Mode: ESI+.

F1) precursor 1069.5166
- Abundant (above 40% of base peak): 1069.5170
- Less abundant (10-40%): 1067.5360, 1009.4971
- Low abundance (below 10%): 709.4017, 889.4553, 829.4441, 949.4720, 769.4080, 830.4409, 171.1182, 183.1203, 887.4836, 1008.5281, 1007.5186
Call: Ion formula probably C51H82NaO22+. (p = 0.63). It comes off at 401 s.
Assigned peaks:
- m/z 709.4017 C34H61O15+
- m/z 829.4441 C38H69O19+
- m/z 830.4409 C43H67NaO14+•
- m/z 889.4553 C45H70NaO16+
- m/z 1007.5186 C50H80NaO19+
- m/z 1008.5281 C50H81NaO19+•
- m/z 1069.5170 C51H82NaO22+ precursor

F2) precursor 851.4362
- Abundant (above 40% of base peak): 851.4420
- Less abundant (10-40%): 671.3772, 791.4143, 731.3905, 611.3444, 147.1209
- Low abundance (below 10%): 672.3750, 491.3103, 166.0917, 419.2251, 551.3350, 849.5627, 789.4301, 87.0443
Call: Ion formula probably C42H68NaO16+. A better scan would help confirm this. It comes off at 401 s.

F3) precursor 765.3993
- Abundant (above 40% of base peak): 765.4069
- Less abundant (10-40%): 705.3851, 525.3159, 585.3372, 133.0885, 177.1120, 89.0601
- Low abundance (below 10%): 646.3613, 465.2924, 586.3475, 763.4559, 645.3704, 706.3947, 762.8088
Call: Ion formula probably C38H62NaO14+. A better scan would help confirm this. It comes off at 402 s.

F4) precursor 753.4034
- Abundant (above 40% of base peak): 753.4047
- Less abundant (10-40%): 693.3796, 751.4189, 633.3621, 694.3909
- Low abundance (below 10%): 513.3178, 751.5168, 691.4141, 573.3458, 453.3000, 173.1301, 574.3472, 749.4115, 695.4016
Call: Neutral losses: C2H4O2 to 693.3796. It comes off at 404 s.

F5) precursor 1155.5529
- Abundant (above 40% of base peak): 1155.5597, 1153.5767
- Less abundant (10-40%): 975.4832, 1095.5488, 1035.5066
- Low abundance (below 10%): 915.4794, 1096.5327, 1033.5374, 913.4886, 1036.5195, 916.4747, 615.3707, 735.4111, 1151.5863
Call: Neutral losses: C6H12O6 to 975.4832. It comes off at 404 s.

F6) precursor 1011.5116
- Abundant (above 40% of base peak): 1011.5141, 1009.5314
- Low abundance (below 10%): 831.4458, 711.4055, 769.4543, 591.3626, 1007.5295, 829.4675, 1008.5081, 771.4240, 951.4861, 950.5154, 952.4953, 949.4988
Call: Ion formula probably C49H80NaO20+. (p = 0.58). It comes off at 409 s.
Assigned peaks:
- m/z 591.3626 C35H52NaO6+
- m/z 711.4055 C39H60NaO10+
- m/z 831.4458 C43H68NaO14+
- m/z 950.5154 C48H79NaO17+•
- m/z 951.4861 C47H76NaO18+
- m/z 1011.5141 C49H80NaO20+ precursor

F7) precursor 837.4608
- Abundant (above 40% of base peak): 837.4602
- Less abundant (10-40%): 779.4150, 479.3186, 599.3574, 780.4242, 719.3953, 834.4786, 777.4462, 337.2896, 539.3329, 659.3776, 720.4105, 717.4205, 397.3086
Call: Ion formula probably C42H70NaO15+. (p = 0.62). It comes off at 411 s.
Assigned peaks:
- m/z 337.2896 C25H37+
- m/z 479.3186 C24H47O9+
- m/z 539.3329 C31H48NaO6+
- m/z 599.3574 C33H52NaO8+
- m/z 659.3776 C35H56NaO10+
- m/z 720.4105 C39H60O12+•
- m/z 837.4602 C42H70NaO15+ precursor

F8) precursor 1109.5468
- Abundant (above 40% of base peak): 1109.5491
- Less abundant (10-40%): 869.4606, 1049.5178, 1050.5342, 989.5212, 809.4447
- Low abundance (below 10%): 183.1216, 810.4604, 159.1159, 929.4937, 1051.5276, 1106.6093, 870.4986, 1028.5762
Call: By mass alone: 159.1159 C12H15+. It comes off at 412 s.

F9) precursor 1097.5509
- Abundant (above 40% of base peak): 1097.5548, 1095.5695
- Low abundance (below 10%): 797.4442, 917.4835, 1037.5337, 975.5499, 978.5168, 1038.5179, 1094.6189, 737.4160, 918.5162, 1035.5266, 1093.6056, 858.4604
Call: Ion formula probably C53H86NaO22+. A better scan would help confirm this. It comes off at 412 s.

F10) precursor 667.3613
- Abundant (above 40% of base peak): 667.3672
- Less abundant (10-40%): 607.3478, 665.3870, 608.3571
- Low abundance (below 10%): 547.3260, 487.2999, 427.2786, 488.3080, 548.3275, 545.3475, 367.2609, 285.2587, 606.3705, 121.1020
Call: Neutral losses: C6H12O6 to 487.2999. It comes off at 412 s.

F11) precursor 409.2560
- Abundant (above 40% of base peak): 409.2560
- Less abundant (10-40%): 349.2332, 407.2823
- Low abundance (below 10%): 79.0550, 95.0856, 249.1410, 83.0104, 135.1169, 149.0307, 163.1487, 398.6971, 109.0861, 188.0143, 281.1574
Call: Ion formula probably C21H38NaO6+. A better scan would help confirm this. (p = 0.78). It comes off at 413 s.
Assigned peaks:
- m/z 79.0550 C6H7+
- m/z 83.0104 C2H4NaO2+
- m/z 95.0856 C7H11+
- m/z 135.1169 C10H15+
- m/z 163.1487 C12H19+
- m/z 349.2332 C19H34NaO4+
- m/z 409.2560 C21H38NaO6+ precursor

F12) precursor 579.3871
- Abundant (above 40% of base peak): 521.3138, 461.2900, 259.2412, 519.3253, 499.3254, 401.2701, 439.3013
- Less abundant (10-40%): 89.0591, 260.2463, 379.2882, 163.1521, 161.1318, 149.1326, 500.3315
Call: By mass alone: 161.1318 C12H17+, 149.1326 C11H17+, 89.0591 C4H9O2+. Possible markers: 89.0591 (polyethylene glycol unit). It comes off at 414 s.

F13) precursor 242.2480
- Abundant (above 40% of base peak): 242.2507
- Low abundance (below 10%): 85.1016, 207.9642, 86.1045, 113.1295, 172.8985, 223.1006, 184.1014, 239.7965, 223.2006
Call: Ion formula probably C15H32NO+. It comes off at 417 s.

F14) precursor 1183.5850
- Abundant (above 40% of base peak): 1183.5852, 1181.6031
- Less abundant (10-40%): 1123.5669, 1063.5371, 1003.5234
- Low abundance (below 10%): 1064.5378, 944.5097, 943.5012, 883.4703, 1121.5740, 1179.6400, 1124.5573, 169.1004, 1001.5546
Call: Neutral losses: C2H4O2 to 1123.5669, C6H12O6 to 1003.5234. By mass alone: 169.1004 C13H13+. It comes off at 417 s.

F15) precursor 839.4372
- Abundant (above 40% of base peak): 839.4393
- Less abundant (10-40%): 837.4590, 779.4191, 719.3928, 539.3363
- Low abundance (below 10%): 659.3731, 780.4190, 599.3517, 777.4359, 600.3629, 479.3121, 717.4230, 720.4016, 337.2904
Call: Ion formula probably C41H68NaO16+. A better scan would help confirm this. (p = 0.76). It comes off at 417 s.
Assigned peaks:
- m/z 337.2904 C25H37+
- m/z 479.3121 C29H44NaO4+
- m/z 539.3363 C31H48NaO6+
- m/z 599.3517 C33H52NaO8+
- m/z 600.3629 C33H53NaO8+•
- m/z 659.3731 C35H56NaO10+
- m/z 719.3928 C37H60NaO12+
- m/z 720.4016 C37H61NaO12+•
- m/z 777.4359 C40H66NaO13+
- m/z 839.4393 C41H68NaO16+ precursor

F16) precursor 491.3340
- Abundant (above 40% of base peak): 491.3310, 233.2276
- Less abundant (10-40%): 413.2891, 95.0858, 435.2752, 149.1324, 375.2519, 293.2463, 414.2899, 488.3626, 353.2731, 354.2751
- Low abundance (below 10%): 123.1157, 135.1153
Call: By mass alone: 149.1324 C11H17+, 95.0858 C7H11+. It comes off at 417 s.

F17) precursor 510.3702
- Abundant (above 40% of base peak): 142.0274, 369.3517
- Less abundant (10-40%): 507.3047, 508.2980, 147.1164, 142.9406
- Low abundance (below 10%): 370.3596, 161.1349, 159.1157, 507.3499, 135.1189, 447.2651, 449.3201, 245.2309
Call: The ion is C29H53NO4P+. It comes off at 418 s.

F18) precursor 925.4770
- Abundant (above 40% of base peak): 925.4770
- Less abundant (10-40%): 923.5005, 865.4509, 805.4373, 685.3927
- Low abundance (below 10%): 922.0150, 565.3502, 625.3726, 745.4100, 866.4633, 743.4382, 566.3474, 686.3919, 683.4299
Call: Ion formula probably C45H74NaO18+. (p = 0.65). It comes off at 419 s.
Assigned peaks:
- m/z 565.3502 C33H50NaO6+
- m/z 745.4100 C39H62NaO12+
- m/z 865.4509 C43H70NaO16+
- m/z 925.4770 C45H74NaO18+ precursor

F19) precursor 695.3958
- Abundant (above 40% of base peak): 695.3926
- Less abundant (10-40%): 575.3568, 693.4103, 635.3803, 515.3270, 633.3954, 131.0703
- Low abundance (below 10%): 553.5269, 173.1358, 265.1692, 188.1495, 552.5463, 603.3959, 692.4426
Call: Ion formula probably C35H60NaO12+. A better scan would help confirm this. It comes off at 419 s.

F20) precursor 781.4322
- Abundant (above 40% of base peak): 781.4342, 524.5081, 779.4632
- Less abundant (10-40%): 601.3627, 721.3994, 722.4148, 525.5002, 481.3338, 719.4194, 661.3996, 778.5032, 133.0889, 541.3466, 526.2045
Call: Ion formula probably C41H65O14+. A better scan would help confirm this. It comes off at 419 s.

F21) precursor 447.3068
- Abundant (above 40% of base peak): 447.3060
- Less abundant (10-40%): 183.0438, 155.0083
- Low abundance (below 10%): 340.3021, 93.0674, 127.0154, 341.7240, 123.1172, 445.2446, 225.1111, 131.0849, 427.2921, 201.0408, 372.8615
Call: By mass alone: 131.0849 C10H11+, 123.1172 C9H15+. It comes off at 420 s.

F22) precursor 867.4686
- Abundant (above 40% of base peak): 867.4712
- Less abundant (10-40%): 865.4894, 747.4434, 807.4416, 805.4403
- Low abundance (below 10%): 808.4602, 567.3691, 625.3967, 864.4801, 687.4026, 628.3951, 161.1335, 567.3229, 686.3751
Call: Neutral losses: C6H12O6 to 687.4026. It comes off at 420 s.

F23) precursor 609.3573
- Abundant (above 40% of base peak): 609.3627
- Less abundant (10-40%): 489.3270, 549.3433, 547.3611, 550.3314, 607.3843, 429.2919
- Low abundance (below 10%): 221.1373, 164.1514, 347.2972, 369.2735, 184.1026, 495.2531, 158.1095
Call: Neutral losses: C6H12O6 to 429.2919. It comes off at 421 s.

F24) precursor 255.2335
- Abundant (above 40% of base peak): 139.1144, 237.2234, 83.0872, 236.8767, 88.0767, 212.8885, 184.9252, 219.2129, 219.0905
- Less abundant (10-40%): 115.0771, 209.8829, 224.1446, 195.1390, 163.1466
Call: The ion is C16H31O2+. A better scan would help confirm this. Much of the strong signal is not assigned to this ion. It comes off at 427 s.

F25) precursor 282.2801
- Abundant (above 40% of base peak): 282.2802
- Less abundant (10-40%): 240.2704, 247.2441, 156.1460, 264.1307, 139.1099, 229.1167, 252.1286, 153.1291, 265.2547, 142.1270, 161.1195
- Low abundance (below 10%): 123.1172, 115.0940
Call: The ion is C18H36NO+. A better scan would help confirm this. It comes off at 431 s.

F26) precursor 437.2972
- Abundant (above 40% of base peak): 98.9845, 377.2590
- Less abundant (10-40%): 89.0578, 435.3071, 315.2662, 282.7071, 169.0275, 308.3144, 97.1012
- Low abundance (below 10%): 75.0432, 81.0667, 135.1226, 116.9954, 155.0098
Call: By mass alone: 97.1012 C7H13+, 75.0432 C3H7O2+. It comes off at 441 s.

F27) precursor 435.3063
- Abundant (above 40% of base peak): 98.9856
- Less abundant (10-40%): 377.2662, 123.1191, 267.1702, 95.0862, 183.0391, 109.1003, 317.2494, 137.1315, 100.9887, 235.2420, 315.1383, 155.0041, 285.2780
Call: By mass alone: 137.1315 C10H17+, 109.1003 C8H13+, 95.0862 C7H11+. It comes off at 442 s.

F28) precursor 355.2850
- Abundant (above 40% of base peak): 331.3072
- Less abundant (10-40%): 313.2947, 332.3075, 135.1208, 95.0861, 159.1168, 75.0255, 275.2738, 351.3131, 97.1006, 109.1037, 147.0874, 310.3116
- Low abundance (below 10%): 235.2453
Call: Ion formula probably C21H39O4+. Much of the strong signal is not assigned to this ion. It comes off at 447 s.

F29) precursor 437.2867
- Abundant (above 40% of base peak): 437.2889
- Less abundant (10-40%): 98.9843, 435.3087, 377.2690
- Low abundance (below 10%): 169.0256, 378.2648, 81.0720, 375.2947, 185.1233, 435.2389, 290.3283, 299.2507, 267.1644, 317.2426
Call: Ion formula probably C25H41O6+. A better scan would help confirm this. It comes off at 448 s.

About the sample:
Sample origin: Homo sapiens
Mass spectrometer: maXis impact HD
Material: stool (fecal swab)
Method: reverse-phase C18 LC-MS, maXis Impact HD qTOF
Extract: 90% ethanol-water
Title: American Gut Phase 1 - Metabolomics
Tags: human, stool, fecal, metabolome
